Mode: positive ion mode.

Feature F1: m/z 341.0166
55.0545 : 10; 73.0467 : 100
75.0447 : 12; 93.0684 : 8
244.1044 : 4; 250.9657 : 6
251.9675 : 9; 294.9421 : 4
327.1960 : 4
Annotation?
Likely siloxane background ion. Confidence 0.95. RT = 1414 s

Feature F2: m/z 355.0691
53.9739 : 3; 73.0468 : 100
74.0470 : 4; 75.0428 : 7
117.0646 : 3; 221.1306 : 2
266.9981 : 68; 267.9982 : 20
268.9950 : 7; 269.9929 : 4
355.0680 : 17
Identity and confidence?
Likely siloxane background ion. Confidence 0.95. RT = 1414 s

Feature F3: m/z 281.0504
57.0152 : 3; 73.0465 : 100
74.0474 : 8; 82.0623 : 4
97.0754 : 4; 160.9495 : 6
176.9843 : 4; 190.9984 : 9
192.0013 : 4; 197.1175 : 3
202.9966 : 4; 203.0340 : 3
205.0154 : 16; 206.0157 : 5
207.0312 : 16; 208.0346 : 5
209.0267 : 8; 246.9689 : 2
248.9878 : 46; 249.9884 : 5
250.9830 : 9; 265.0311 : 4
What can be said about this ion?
Likely siloxane background ion. Confidence 0.95. RT = 1415 s

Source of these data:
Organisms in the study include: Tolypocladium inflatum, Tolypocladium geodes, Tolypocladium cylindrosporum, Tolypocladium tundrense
Mass spectrometer: 6545 Q-TOF LC/MS
Preparation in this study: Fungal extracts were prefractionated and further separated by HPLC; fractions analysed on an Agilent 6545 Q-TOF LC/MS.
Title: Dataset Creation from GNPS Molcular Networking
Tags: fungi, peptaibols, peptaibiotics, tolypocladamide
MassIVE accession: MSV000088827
